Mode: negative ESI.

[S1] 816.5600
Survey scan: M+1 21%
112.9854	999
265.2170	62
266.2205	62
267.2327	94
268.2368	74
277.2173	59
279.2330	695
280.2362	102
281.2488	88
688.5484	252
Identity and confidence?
Tentative composition C44H81NO10P-. The selected precursor is its M+2 isotope peak. tR 11.0 min. Energy setting: 30.

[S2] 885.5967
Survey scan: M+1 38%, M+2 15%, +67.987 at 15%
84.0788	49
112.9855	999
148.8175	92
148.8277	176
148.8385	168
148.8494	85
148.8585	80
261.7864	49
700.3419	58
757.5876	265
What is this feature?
Tentative composition C45H87N2NaO11P-. This ion alone may not settle the call. tR 11.9 min. Energy setting: 30.
Fragment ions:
112.9855 C2H2NaO4-

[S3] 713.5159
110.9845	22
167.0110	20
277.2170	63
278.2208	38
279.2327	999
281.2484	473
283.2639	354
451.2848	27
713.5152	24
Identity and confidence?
[M-H]- of C40H75O8P; a weak lead is CCCCCC=CCC=CCCCCCCCC(=O)OC(COC(=O)CCCCCCCCCCCCCCCCC)COP(=O)(O)OC or something close to it. Class: Glycerophospholipids. tR 11.2 min. Energy setting: 30.
Structure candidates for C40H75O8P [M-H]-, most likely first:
CCCCCC=CCC=CCCCCCCCC(=O)OC(COC(=O)CCCCCCCCCCCCCCCCC)COP(=O)(O)OC: 57%
CCCCCCC=CCCCCCCCC(=O)OCC(COP(=O)(O)OC)OC(=O)CCCCCCCCCC=CCCCCCCCC: 6%
CCCCCCCC=CCCCCCCCC(=O)OCC(COP(=O)(O)OC)OC(=O)CCCCCCCC=CCCCCCCCCC: 4%
CCCCCCC=CCC=CCCCCCCCCCC(=O)OC(COC(=O)CCCCCCCCCCCCCC)COP(=O)(O)OC: 3%
none of these: 30%
Fragment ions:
713.5152 C40H74O8P- (precursor)
283.2639 C18H35O2-
281.2484 C18H33O2-
279.2327 C18H31O2-
277.2170 C18H29O2-

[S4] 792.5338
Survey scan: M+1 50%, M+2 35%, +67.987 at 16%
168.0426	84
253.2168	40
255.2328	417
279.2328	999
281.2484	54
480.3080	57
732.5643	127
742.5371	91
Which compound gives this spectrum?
Tentatively the lipid PC 34:2 (C42H80NO8P, [M+Cl]-). tR 11.1 min. Energy setting: 30.
Fragment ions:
281.2484 C18H33O2-
279.2328 C18H31O2-
255.2328 C16H31O2-

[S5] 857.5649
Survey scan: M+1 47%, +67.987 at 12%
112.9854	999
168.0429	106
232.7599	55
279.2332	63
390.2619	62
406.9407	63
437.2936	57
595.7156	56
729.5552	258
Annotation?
Tentative composition C43H83N2NaO11P-. This ion alone may not settle the call. tR 11.0 min. Energy setting: 30.
Fragment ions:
390.2619 C21H37NNaO4-
279.2332 C18H31O2-
112.9854 C2H2NaO4-

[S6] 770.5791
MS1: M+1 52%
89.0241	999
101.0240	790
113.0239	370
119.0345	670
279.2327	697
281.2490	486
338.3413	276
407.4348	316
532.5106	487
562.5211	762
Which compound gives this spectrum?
Tentatively the lipid HexCer 36:2;O2 (C42H79NO8, [M+HCOO]-). tR 11.2 min. Energy setting: 30.
Fragment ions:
562.5211 C36H68NO3-
532.5106 C35H66NO2-
338.3413 C22H44NO-
281.2490 C18H33O2-
279.2327 C18H31O2-
119.0345 C4H7O4-
113.0239 C5H5O3-
101.0240 C4H5O3-
89.0241 C3H5O3-

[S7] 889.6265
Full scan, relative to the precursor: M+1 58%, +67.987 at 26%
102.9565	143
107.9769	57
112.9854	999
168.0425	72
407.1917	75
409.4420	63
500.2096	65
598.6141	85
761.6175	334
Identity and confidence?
Tentative composition C45H91N2NaO11P-. This ion alone may not settle the call. tR 12.6 min. Energy setting: 30.
Fragment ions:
598.6141 C38H80NO3-
409.4420 C28H57O-
112.9854 C2H2NaO4-
102.9565 HNaO3P-

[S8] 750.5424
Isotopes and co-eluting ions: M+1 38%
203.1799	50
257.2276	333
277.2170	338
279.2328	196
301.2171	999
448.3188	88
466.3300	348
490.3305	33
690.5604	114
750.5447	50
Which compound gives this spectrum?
Likely the lipid PE O-38:5 (C43H78NO7P, [M-H]-). tR 11.6 min. Energy setting: 30.
Fragment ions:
750.5447 C43H77NO7P- (precursor)
466.3300 C23H49NO6P-
448.3188 C23H47NO5P-
301.2171 C20H29O2-
279.2328 C18H31O2-
277.2170 C18H29O2-
257.2276 C19H29-
203.1799 C15H23-

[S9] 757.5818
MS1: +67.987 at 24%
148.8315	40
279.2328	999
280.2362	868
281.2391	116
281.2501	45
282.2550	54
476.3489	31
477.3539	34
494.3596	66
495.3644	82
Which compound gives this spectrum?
Tentative composition C42H82N2O7P-. This ion alone may not settle the call. tR 12.6 min. Energy setting: 30.
Fragment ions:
494.3596 C25H53NO6P-
281.2501 C18H33O2-
279.2328 C18H31O2-

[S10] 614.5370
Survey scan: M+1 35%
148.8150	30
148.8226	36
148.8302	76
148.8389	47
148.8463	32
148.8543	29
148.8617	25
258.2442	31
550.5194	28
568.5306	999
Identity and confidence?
Tentative composition C36H72NO6-. This ion alone may not settle the call. tR 11.8 min. Energy setting: 30.
Fragment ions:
568.5306 C35H70NO4- (loss of CH2O2)

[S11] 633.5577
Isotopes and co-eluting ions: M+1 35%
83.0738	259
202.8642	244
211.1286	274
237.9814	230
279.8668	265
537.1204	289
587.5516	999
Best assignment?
Tentative composition C39H73N2O4-. Much of the strong signal is not assigned to this ion. tR 12.0 min. Energy setting: 30.

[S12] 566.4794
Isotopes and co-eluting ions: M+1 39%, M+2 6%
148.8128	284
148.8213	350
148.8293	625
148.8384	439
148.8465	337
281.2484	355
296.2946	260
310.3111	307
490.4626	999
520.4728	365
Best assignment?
Composition C34H64NO5-; not identified further. Much of the strong signal is not assigned to this ion. tR 10.8 min. Energy setting: 30.

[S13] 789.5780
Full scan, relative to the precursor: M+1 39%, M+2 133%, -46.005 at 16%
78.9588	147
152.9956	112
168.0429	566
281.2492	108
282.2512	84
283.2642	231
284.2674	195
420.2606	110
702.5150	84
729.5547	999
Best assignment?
Tentative composition C42H82N2O9P-. tR 11.5 min. Energy setting: 30.
Fragment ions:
729.5547 C40H78N2O7P- (loss of C2H4O2)
283.2642 C18H35O2-
281.2492 C18H33O2-
168.0429 C4H11NO4P-
152.9956 C3H6O5P-
78.9588 O3P-

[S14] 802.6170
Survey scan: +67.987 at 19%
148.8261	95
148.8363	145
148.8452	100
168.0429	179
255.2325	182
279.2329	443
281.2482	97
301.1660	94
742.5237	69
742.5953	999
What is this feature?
Likely the lipid SM 38:2;O2 (C43H85N2O6P, [M+HCOO]-). The selected precursor is its M+1 isotope peak. tR 12.8 min. Energy setting: 30.

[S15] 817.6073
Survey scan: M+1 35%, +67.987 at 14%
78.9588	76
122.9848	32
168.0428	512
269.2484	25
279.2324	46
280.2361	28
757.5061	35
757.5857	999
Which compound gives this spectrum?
Likely the lipid SM 38:2;O3 (C43H85N2O7P, [M+HCOO]-). tR 12.3 min. Energy setting: 30.
Fragment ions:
757.5857 C42H82N2O7P- (loss of C2H4O2)
279.2324 C18H31O2-
168.0428 C4H11NO4P-
78.9588 O3P-

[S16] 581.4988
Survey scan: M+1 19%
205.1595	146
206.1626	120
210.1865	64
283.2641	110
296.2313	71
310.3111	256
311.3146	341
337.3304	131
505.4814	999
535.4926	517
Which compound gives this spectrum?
Tentative composition C35H66NO5-. The selected precursor is its M+1 isotope peak. tR 11.2 min. Energy setting: 30.

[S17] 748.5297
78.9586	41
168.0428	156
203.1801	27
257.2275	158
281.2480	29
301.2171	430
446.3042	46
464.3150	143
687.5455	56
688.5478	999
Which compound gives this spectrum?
Tentative composition C43H75NO7P-. The spectrum may be mixed. tR 11.5 min. Energy setting: 30.

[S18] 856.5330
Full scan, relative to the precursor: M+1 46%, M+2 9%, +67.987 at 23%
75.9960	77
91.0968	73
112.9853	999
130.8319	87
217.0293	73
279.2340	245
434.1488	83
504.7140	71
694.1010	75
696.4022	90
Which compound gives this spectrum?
Tentative composition C43H80NNaO12P-. This ion alone may not settle the call. tR 10.8 min. Energy setting: 30.
Fragment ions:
696.4022 C31H64NNaO12P- (loss of C12H16)
279.2340 C18H31O2-
112.9853 C2H2NaO4-

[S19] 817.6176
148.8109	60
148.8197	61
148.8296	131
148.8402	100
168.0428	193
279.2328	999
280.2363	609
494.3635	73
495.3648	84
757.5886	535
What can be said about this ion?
Tentative composition C45H87NO9P-. The selected precursor is its M+1 isotope peak. tR 12.7 min. Energy setting: 30.

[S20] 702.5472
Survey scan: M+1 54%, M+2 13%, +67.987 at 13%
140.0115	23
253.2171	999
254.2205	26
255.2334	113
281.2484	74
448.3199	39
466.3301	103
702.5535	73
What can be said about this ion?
Likely formula C39H78NO7P ([M-H]-, ion C39H77NO7P-). Class: Glycerophospholipids. tR 11.9 min. Energy setting: 30.
Fragment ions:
466.3301 C23H49NO6P-
281.2484 C18H33O2-
255.2334 C16H31O2-
253.2171 C16H29O2-

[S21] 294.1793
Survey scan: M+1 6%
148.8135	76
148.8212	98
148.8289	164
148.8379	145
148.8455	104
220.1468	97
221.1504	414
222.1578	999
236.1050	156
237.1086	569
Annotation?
Composition C17H25O4-; not identified further. The selected precursor is its M+1 isotope peak. tR 10.9 min. Energy setting: 30.

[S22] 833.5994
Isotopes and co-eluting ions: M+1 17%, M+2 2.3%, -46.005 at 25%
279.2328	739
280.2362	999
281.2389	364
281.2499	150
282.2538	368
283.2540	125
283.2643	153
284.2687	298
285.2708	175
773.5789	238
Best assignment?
Tentative composition C44H86N2O10P-. This ion alone may not settle the call. tR 12.0 min. Energy setting: 30.
Fragment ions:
773.5789 C42H82N2O8P- (loss of C2H4O2)
283.2643 C18H35O2-
281.2499 C18H33O2-
279.2328 C18H31O2-

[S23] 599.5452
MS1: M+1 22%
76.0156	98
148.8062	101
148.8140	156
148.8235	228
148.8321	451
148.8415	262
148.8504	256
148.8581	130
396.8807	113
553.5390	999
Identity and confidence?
Likely inorganic or metal-containing ion. tR 12.1 min. Energy setting: 30.

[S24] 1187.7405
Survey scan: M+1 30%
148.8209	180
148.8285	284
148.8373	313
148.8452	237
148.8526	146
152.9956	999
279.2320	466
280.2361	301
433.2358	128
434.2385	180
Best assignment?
Tentative composition C63H111O16P2-. The selected precursor is its M+2 isotope peak. tR 11.9 min. Energy setting: 30.

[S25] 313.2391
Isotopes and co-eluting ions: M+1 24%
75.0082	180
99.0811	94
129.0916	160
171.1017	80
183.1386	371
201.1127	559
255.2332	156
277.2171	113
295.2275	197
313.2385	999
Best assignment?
Likely the lipid FA 18:1;O2 (C18H34O4, [M-H]-). tR 11.0 min. Energy setting: 30.
Fragment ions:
313.2385 C18H33O4- (precursor)
295.2275 C18H31O3- (loss of H2O)
277.2171 C18H29O2- (loss of 2 H2O)
255.2332 C16H31O2- (loss of C2H2O2)
201.1127 C10H17O4- (loss of C8H16)
183.1386 C11H19O2- (loss of C7H14O2)
171.1017 C9H15O3- (loss of C9H18O)
129.0916 C7H13O2- (loss of C11H20O2)
99.0811 C6H11O-
75.0082 C2H3O3-

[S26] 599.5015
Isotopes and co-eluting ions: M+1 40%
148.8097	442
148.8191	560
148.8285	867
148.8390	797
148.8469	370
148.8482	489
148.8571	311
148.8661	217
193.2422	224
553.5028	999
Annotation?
Likely inorganic or metal-containing ion. tR 11.6 min. Energy setting: 30.

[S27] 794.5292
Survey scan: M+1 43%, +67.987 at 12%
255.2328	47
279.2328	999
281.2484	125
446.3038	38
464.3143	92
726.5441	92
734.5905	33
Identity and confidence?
Likely the lipid PE O-36:3 (C41H78NO7P, [M-H+HCOONa]-). This ion alone may not settle the call. tR 11.9 min. Energy setting: 30.
Fragment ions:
281.2484 C18H33O2-
279.2328 C18H31O2-
255.2328 C16H31O2-

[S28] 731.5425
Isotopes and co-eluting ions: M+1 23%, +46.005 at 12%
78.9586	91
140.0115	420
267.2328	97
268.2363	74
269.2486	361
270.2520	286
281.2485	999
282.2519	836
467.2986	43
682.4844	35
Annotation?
Lipid PE 35:1 (C40H78NO8P, [M-H]-); chains and positions are not fixed. The selected precursor is its M+1 isotope peak. tR 11.8 min. Energy setting: 30.

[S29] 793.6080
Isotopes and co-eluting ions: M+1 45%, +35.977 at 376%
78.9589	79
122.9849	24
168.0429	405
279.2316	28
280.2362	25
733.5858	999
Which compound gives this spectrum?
Likely the lipid SM 36:0;O3 (C41H85N2O7P, [M+HCOO]-). tR 11.9 min. Energy setting: 30.
Fragment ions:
733.5858 C40H82N2O7P- (loss of C2H4O2)
168.0429 C4H11NO4P-
78.9589 O3P-

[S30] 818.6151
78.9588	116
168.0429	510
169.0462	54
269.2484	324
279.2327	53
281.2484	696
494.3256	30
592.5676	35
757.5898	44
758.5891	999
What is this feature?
Tentatively the lipid SM 38:2;O3 (C43H85N2O7P, [M+HCOO]-). The selected precursor is its M+1 isotope peak. tR 12.1 min. Energy setting: 30.

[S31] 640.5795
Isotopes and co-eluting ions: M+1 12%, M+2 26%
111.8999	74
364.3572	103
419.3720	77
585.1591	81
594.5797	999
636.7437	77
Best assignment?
Likely inorganic or metal-containing ion. tR 12.8 min. Energy setting: 30.

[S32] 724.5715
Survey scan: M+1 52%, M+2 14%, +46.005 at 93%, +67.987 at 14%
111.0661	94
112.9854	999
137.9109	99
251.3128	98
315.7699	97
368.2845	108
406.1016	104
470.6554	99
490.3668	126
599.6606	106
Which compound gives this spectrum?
Tentative composition C40H79NNaO8-. This ion alone may not settle the call. tR 12.7 min. Energy setting: 30.
Fragment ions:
112.9854 C2H2NaO4-

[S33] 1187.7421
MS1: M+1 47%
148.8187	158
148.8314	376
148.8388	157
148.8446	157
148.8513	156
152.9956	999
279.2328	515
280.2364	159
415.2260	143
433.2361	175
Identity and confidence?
Tentative composition C63H111O16P2-. The selected precursor is its M+2 isotope peak. tR 12.3 min. Energy setting: 30.

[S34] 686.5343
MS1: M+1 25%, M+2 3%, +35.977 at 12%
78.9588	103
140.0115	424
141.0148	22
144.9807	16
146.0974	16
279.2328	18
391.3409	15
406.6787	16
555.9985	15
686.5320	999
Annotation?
Likely the lipid PE-Cer 36:2;O2 (C38H75N2O6P, [M-H]-). The selected precursor is its M+1 isotope peak. tR 11.3 min. Energy setting: 30.

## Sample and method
Species: Helicoverpa armigera
Acquired on: Thermo Fusion Tribrid Orbitrap
Method: negative mode
Medium: artificial diet
Material: whole larvae
Time: late response (48 h)
Treatment: artificial diet (control)
Sample: sample source: Late
Dataset: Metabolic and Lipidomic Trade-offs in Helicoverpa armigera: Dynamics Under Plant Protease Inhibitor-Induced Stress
